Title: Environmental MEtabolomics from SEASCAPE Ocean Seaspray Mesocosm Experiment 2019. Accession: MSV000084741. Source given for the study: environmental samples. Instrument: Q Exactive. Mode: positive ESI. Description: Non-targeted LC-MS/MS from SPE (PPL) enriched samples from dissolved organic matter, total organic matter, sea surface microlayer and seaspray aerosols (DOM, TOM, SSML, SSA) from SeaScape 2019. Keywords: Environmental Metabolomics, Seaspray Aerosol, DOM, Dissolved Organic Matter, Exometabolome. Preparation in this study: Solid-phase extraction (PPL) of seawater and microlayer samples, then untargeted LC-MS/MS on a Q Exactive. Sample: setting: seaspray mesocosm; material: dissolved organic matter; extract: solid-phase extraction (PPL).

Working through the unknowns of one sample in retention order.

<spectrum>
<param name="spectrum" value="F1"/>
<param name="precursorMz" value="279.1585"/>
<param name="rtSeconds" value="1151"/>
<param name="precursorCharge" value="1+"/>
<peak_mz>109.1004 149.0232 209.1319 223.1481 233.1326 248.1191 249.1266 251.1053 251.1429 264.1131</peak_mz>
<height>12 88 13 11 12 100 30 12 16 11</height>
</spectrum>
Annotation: Ion formula C16H23O4+; adduct and structure open. This scan alone may not settle the call.

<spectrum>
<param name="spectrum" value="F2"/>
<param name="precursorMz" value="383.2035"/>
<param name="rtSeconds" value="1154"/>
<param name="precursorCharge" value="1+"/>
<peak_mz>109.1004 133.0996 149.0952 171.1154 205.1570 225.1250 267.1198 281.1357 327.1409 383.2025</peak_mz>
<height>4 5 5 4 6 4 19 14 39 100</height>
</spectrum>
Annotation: Tentatively Tributyl citrate, CCCCOC(=O)CC(O)(CC(=O)OCCCC)C(=O)OCCCC (C18H32O7, [M+Na]+). Likely class: Carboxylic acids and derivatives. Estimated probability 0.58.
Candidates for C18H32O7 [M+Na]+, with the chance of each: Tributyl citrate, CCCCOC(=O)CC(O)(CC(=O)OCCCC)C(=O)OCCCC (0.58); tris(2-methylpropyl) 2-hydroxypropane-1,2,3-tricarboxylate, CC(C)COC(=O)CC(O)(CC(=O)OCC(C)C)C(=O)OCC(C)C (0.04); other (0.38)
Fragment ions: 109.1004: C8H13+; 149.0952: C10H13O+; 171.1154: C13H15+; 267.1198: C12H20NaO5+; 281.1357: C13H22NaO5+; 327.1409: C14H24NaO7+ (C4H8 lost); 383.2025: C18H32NaO7+ precursor

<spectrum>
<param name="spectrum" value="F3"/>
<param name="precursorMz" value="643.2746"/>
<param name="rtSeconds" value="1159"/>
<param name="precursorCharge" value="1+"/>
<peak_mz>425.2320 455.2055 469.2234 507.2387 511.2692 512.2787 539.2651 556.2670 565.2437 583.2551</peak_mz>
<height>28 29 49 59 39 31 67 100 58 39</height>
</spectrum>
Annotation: C35H39N4O8+; most likely C35H38N4O8 as [M+H]+. No structure assigned. Estimated probability 0.80.
Fragment ions: 507.2387: C31H31N4O3+; 512.2787: C33H38NO4+; 556.2670: C34H38NO6+ (CHN3O2 lost); 565.2437: C33H33N4O5+ (C2H6O3 lost)

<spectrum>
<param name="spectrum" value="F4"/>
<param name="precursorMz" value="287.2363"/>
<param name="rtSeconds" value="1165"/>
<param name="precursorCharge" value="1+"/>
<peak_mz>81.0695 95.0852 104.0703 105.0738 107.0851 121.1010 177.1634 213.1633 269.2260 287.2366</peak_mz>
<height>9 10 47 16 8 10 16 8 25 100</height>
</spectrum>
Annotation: Ion formula C20H31O+; adduct and structure open. Estimated probability 1.00.
Fragment ions: 81.0695: C6H9+; 95.0852: C7H11+; 107.0851: C8H11+; 121.1010: C9H13+; 177.1634: C13H21+; 213.1633: C16H21+ (C4H10O lost); 269.2260: C20H29+ (H2O lost); 287.2366: C20H31O+ precursor

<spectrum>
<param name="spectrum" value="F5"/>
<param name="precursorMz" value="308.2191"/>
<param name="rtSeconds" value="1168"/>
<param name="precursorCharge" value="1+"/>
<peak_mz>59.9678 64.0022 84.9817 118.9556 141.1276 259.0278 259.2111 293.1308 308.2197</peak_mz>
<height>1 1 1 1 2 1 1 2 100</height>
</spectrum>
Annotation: Best ion formula, uncertain: C16H31NNaO3+. Another ion of the same compound would help confirm this.

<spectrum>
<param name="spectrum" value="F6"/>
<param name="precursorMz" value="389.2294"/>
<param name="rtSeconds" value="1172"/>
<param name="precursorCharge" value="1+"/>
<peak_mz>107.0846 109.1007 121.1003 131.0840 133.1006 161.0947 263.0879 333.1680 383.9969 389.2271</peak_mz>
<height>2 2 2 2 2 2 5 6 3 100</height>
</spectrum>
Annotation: Best ion formula, uncertain: C21H34NaO5+.

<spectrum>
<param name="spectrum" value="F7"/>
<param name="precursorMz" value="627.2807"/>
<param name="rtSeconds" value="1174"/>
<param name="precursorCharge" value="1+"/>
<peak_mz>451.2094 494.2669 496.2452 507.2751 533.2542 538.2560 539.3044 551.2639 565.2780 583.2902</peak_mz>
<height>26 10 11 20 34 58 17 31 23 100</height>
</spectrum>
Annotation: C35H39N4O7+; most likely C35H38N4O7 as [M+H]+. No structure assigned. Estimated probability 0.70.
Fragment ions: 451.2094: C27H31O6+; 494.2669: C33H36NO3+; 507.2751: C32H35N4O2+; 533.2542: C33H33N4O3+ (C2H6O4 lost); 551.2639: C33H35N4O4+ (C2H4O3 lost); 565.2780: C34H37N4O4+ (CH2O3 lost); 583.2902: C34H39N4O5+ (CO2 lost)

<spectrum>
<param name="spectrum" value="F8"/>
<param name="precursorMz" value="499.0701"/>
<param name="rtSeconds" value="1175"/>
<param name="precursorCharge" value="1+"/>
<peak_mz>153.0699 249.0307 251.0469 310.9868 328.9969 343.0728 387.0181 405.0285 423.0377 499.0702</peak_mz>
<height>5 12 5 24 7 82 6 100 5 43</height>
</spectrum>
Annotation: Formula candidates: C14H20N4O14P+ (score 0.27, explains 97%). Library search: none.

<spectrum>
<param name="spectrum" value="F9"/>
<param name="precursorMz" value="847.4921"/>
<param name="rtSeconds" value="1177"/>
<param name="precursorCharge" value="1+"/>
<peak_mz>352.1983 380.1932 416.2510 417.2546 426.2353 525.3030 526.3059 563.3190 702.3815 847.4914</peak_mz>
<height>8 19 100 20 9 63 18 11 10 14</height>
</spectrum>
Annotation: C44H68N6NaO9+; most likely C44H68N6O9 as [M+Na]+. No structure assigned. Estimated probability 0.81.
Fragment ions: 352.1983: C19H27N3NaO2+; 380.1932: C20H27N3NaO3+; 416.2510: C21H35N3NaO4+; 426.2353: C22H33N3NaO4+; 702.3815: C37H53N5NaO7+; 847.4914: C44H68N6NaO9+ precursor

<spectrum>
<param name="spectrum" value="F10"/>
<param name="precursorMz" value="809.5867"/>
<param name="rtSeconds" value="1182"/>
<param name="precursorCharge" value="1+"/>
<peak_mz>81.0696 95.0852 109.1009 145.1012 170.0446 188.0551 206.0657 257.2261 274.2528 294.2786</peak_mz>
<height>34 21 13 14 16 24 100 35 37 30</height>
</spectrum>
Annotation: Small ions: 170.0446 C7H8NO4+, 145.1012 C11H13+, 109.1009 C8H13+, 95.0852 C7H11+, 81.0696 C6H9+. Formula: undetermined. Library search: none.

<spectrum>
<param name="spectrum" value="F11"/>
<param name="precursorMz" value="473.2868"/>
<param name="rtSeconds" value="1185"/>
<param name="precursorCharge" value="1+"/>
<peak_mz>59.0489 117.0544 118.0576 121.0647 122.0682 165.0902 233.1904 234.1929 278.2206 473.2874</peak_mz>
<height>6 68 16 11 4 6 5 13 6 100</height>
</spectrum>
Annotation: C26H42NaO6+; most likely C26H42O6 as [M+Na]+. No structure assigned. This scan alone may not settle the call. Estimated probability 0.79.
Candidates for C26H42O6 [M+Na]+, with the chance of each: CCCC1(C)CC2OC(=O)C=CC(C)CC3(O)OC(CC3(C)O)C(C)C=C(C)CCC2O1 (0.10); CCCC1(C)CC2OC(=O)C=CC(C)CC(=O)C(C)(O)CC(O)C(C)C=C(C)CCC2O1 (0.05); other (0.85)
Fragment ions: 59.0489: C3H7O+; 117.0544: C5H9O3+; 121.0647: C8H9O+; 165.0902: C10H13O2+; 473.2874: C26H42NaO6+ precursor

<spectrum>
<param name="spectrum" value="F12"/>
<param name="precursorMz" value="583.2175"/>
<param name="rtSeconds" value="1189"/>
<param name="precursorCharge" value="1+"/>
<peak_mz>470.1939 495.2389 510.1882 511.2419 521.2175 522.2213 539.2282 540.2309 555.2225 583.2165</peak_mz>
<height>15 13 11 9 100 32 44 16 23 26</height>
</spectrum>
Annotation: C32H31N4O7+; most likely C32H30N4O7 as [M+H]+. No structure assigned. Estimated probability 0.81.
Fragment ions: 495.2389: C30H31N4O3+ (C2O4 lost); 521.2175: C31H29N4O4+ (CH2O3 lost); 539.2282: C31H31N4O5+ (CO2 lost); 555.2225: C31H31N4O6+ (CO lost); 583.2165: C32H31N4O7+ precursor

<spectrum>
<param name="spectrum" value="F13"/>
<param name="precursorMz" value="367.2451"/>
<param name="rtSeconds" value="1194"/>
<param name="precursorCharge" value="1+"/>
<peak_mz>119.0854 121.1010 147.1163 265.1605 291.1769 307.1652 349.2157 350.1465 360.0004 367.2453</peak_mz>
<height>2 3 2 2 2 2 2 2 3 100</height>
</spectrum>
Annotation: Best ion formula, uncertain: C19H36NaO5+. Another ion of the same compound would help confirm this.

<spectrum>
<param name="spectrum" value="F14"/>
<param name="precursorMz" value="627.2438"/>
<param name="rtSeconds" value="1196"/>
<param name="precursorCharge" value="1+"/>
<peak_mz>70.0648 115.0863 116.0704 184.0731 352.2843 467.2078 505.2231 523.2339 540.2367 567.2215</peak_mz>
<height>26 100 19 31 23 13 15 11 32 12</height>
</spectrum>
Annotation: Mass differences fit C2H4O2 to 567.2215. Small ions: 116.0704 C5H10NO2+, 115.0863 C5H11N2O+, 70.0648 C4H8N+. Commonly read as 70.0648 (proline immonium), though other structures fit. Formula: undetermined. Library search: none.

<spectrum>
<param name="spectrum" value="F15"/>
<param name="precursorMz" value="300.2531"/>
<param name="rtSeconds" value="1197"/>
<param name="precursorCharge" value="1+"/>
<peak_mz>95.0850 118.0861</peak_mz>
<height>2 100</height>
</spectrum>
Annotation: [M+H]+ of C17H33NO3; a weak lead is Val-C12:0, CCCCCCCCCCCC(=O)NC(C(=O)O)C(C)C or something close to it. Likely class: Carboxylic acids and derivatives. Estimated probability 0.69.
Candidates for C17H33NO3 [M+H]+, with the chance of each: Val-C12:0, CCCCCCCCCCCC(=O)NC(C(=O)O)C(C)C (0.22); 2-(dodecanoylamino)pentanoic acid, CCCCCCCCCCCC(=O)NC(CCC)C(=O)O (0.04); other (0.74)
Fragment ions: 118.0861: C5H12NO2+

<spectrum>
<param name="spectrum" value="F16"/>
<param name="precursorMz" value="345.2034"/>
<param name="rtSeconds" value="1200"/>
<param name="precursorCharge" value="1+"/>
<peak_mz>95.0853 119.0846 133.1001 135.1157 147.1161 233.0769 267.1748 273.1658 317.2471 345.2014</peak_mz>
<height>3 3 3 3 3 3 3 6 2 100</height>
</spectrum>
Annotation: Ion formula C19H30NaO4+; adduct and structure open. This scan alone may not settle the call. Estimated probability 0.91.
Fragment ions: 95.0853: C7H11+; 119.0846: C9H11+; 133.1001: C10H13+; 135.1157: C10H15+; 147.1161: C11H15+; 233.0769: C11H14NaO4+; 345.2014: C19H30NaO4+ precursor

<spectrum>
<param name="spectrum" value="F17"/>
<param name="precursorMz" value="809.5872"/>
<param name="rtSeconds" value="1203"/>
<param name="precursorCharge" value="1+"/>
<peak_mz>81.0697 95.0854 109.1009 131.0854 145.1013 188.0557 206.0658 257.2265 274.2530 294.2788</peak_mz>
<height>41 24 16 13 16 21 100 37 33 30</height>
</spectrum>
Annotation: Small ions: 145.1013 C11H13+, 131.0854 C10H11+, 109.1009 C8H13+, 95.0854 C7H11+, 81.0697 C6H9+. Formula: undetermined. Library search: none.

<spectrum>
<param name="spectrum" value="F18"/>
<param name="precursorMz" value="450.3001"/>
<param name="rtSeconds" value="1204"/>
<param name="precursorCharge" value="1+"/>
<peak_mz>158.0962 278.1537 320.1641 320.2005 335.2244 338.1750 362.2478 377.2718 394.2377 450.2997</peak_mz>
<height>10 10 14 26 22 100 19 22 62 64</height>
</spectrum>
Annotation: C29H40NO3+; most likely C29H39NO3 as [M+H]+. No structure assigned. Estimated probability 0.73.
Fragment ions: 158.0962: C11H12N+; 278.1537: C19H20NO+; 320.1641: C21H22NO2+; 320.2005: C22H26NO+; 335.2244: C23H29NO+•; 338.1750: C21H24NO3+; 362.2478: C25H32NO+ (C4H8O2 lost); 394.2377: C25H32NO3+ (C4H8 lost); 450.2997: C29H40NO3+ precursor

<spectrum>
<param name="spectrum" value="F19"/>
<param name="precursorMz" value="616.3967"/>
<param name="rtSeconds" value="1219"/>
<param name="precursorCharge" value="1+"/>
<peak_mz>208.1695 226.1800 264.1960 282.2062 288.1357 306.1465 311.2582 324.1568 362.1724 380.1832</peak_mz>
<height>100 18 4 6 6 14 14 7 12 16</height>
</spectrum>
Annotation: Formula candidates: C32H59NO8P+ (score 0.66, explains 94%). Under C32H59NO8P+: main product ions: 380.1832 C16H31NO7P+, 362.1724 C16H29NO6P+, 324.1568 C13H27NO6P+, 311.2582 C19H35O3+, 306.1465 C13H25NO5P+, 288.1357 C13H23NO4P+, 282.2062 C16H28NO3+, 226.1800 C13H24NO2+, 208.1695 C13H22NO+. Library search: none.

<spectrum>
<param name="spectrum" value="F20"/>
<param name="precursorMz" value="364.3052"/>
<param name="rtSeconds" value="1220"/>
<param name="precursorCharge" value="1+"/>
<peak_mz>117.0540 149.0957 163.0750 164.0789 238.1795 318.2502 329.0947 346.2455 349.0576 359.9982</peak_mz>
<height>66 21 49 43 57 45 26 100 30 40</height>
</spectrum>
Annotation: Best ion formula, uncertain: C19H42NO5+. This scan alone may not settle the call.

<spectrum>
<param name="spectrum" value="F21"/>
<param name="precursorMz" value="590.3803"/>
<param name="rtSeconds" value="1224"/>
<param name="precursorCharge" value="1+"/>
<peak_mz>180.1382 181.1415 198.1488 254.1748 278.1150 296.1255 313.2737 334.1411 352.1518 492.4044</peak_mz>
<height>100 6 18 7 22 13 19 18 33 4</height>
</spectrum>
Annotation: Formula candidates: C30H57NO8P+ (score 0.45, explains 89%). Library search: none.

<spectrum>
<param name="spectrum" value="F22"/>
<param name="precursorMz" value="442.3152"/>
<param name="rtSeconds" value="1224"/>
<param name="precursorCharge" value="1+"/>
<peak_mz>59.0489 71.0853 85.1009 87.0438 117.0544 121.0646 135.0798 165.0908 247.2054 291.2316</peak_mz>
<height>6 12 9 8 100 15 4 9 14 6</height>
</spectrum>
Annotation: [M+NH4]+ of C24H40O6; a weak lead is CCCCCCCCCc1ccc(OCCOCCOCCOCC(=O)OC)cc1 or something close to it. Likely class: Phenol ethers. Estimated probability 0.52.
Candidates for C24H40O6 [M+NH4]+, with the chance of each: CCCCCCCCCc1ccc(OCCOCCOCCOCC(=O)OC)cc1 (0.43); CCCCCCC(C)(C)c1ccc(OCCOCCOCCOCC(=O)OC)cc1 (in silico) (0.04); other (0.53)
Fragment ions: 59.0489: C3H7O+; 71.0853: C5H11+; 85.1009: C6H13+; 87.0438: C4H7O2+; 117.0544: C5H9O3+; 121.0646: C8H9O+; 135.0798: C9H11O+; 165.0908: C10H13O2+; 247.2054: C17H27O+; 291.2316: C19H31O2+

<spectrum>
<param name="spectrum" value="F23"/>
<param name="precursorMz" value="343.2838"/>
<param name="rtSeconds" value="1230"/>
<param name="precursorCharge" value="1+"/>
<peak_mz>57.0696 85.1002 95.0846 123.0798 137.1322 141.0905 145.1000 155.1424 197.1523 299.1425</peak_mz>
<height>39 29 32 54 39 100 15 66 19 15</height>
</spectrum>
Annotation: C20H39O4+; most likely C20H38O4 as [M+H]+. No structure assigned. Estimated probability 0.79.
Candidates for C20H38O4 [M+H]+, with the chance of each: decanoyl decaneperoxoate, CCCCCCCCCC(=O)OOC(=O)CCCCCCCCC (0.08); MEDICA 16, CC(C)(CCCCCCCCCCC(C)(C)CC(=O)O)CC(=O)O (0.07); 3-decanoyloxydecanoic acid, CCCCCCCCCC(=O)OC(CCCCCCC)CC(=O)O (0.04); other (0.81)
Fragment ions: 57.0696: C4H9+; 85.1002: C6H13+; 95.0846: C7H11+; 123.0798: C8H11O+; 137.1322: C10H17+; 141.0905: C8H13O2+; 145.1000: C11H13+; 155.1424: C10H19O+; 197.1523: C12H21O2+

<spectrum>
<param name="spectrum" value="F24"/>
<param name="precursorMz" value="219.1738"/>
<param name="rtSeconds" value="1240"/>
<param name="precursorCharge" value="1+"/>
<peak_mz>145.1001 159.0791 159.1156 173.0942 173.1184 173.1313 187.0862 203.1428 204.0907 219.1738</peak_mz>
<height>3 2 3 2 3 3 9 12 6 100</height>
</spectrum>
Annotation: Best ion formula, uncertain: C15H23O+.

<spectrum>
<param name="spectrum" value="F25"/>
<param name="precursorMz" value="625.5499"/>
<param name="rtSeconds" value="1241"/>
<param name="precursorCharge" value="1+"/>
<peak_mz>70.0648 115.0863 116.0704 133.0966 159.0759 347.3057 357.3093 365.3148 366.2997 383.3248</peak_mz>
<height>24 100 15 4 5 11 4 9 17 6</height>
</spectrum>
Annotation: C37H73N2O5+; most likely C37H72N2O5 as [M+H]+. No structure assigned. Estimated probability 0.97.
Candidates for C37H72N2O5 [M+H]+, with the chance of each: Ornithine-containing lipid, CC(C)CCCCCCCCCCCC(=O)OC(CCCCCCCCCCCC(C)C)CC(=O)NC(CCCN)C(=O)O (0.13); other (0.87)
Fragment ions: 70.0648: C4H8N+; 115.0863: C5H11N2O+; 116.0704: C5H10NO2+; 159.0759: C6H11N2O3+; 357.3093: C20H41N2O3+; 365.3148: C22H41N2O2+; 366.2997: C22H40NO3+; 383.3248: C22H43N2O3+

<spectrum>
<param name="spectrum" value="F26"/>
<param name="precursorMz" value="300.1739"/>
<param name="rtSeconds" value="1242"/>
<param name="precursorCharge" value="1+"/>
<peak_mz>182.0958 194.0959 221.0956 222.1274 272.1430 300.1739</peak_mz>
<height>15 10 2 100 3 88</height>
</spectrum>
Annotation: C22H22N+; most likely C22H21N as [M+H]+. No structure assigned. Estimated probability 0.86.
Fragment ions: 182.0958: C13H12N+; 194.0959: C14H12N+; 222.1274: C16H16N+ (C6H6 lost); 300.1739: C22H22N+ precursor

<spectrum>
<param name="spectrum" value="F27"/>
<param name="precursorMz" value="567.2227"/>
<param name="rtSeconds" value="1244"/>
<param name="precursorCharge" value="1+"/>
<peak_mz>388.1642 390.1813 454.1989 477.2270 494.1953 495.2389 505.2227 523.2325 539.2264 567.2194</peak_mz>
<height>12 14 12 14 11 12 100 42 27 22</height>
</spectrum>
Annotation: C32H31N4O6+; most likely C32H30N4O6 as [M+H]+. No structure assigned. Estimated probability 0.87.
Fragment ions: 388.1642: C23H22N3O3+; 477.2270: C30H29N4O2+ (C2H2O4 lost); 494.1953: C31H28NO5+ (CH3N3O lost); 495.2389: C30H31N4O3+ (C2O3 lost); 505.2227: C31H29N4O3+ (CH2O3 lost); 523.2325: C31H31N4O4+ (CO2 lost); 539.2264: C31H31N4O5+ (CO lost); 567.2194: C32H31N4O6+ precursor

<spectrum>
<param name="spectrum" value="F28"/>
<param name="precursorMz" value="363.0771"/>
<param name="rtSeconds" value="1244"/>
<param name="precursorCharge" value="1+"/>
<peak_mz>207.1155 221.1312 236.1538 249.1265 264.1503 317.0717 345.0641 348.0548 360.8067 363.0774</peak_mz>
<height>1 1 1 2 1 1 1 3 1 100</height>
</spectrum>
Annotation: Mass differences fit CH2O2 to 317.0717. Formula: undetermined. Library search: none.

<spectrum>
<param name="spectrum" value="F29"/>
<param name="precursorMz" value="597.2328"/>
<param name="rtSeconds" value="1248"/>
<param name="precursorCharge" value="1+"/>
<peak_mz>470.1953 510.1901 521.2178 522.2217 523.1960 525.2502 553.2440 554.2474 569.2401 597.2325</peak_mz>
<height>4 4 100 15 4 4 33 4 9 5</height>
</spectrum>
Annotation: C33H33N4O7+; most likely C33H32N4O7 as [M+H]+. No structure assigned. Likely class: Tetrapyrroles and derivatives. Estimated probability 0.80.
Candidates for C33H32N4O7 [M+H]+, with the chance of each: CCC1(C)C(=O)c2cc3nc(cc4[nH]c(c5c6[nH]c(cc1n2)c(C)c6C(=O)OC5=O)C(CCC(=O)OC)C4C)C(C)=C3C=O (0.06); CCC1(C)C(=O)c2cc3[nH]c4c(c5[nH]c(cc6nc(cc1n2)C(C=O)=C6C)C(C)C5CCC(=O)OC)C(=O)OC(=O)c4c3C (0.05); other (0.89)
Fragment ions: 470.1953: C29H28NO5+; 521.2178: C31H29N4O4+ (C2H4O3 lost); 523.1960: C30H27N4O5+ (C3H6O2 lost); 553.2440: C32H33N4O5+ (CO2 lost); 597.2325: C33H33N4O7+ precursor

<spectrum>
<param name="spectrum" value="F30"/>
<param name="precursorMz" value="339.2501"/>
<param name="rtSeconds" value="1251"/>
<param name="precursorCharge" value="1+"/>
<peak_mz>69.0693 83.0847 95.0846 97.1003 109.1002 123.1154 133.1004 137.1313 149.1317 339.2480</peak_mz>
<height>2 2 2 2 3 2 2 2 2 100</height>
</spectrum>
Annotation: Best ion formula, uncertain: C18H36NaO4+. Estimated probability 0.68.
Candidates for C18H36O4 [M+Na]+, with the chance of each: 9,10-Dihydroxystearic acid, CCCCCCCCC(O)C(O)CCCCCCCC(=O)O (0.35); other (0.65)
Fragment ions: 69.0693: C5H9+; 83.0847: C6H11+; 95.0846: C7H11+; 97.1003: C7H13+; 109.1002: C8H13+; 133.1004: C10H13+; 137.1313: C10H17+; 149.1317: C11H17+; 339.2480: C18H36NaO4+ precursor

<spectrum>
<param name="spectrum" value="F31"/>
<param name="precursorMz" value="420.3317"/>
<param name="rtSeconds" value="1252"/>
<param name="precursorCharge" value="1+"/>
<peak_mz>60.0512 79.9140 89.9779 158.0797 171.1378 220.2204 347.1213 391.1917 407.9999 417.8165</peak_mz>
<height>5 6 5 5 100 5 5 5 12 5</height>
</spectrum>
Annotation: C22H46NO6+; most likely C22H42O6 as [M+NH4]+. No structure assigned. This scan alone may not settle the call. Estimated probability 0.79.
Candidates for C22H42O6 [M+NH4]+, with the chance of each: Triethylene glycol bis(2-ethylhexanoate), CCCCC(CC)C(=O)OCCOCCOCCOC(=O)C(CC)CCCC (0.30); CCCC(CCC)C(=O)OCCOCCOCCOC(=O)C(CCC)CCC (in silico) (0.06); other (0.64)
Fragment ions: 171.1378: C10H19O2+

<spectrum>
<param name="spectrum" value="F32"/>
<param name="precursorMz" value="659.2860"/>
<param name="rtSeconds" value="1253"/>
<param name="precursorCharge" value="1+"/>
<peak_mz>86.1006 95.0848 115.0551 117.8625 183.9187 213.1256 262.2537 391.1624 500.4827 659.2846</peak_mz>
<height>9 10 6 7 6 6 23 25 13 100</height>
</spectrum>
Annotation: Best ion formula, uncertain: C33H50NaO8P2+. Another ion of the same compound would help confirm this.

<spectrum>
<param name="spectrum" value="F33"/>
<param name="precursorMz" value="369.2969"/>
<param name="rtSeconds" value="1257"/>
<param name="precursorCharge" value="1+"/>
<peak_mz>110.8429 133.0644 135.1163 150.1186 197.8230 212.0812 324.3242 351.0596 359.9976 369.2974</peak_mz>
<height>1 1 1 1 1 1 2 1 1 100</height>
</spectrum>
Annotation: Ion formula C20H42NaO4+; adduct and structure open. Another ion of the same compound would help confirm this.

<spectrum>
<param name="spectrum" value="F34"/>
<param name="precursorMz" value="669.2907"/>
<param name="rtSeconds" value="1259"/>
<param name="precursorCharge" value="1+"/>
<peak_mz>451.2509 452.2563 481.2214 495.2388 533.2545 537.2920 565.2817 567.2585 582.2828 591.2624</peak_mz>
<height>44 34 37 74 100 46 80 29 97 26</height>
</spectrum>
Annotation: Best ion formula, uncertain: C37H41N4O8+. Estimated probability 0.65.
Fragment ions: 452.2563: C31H34NO2+; 495.2388: C30H31N4O3+; 533.2545: C33H33N4O3+; 565.2817: C36H39NO5+•; 567.2585: C33H35N4O5+; 582.2828: C36H40NO6+ (CHN3O2 lost)
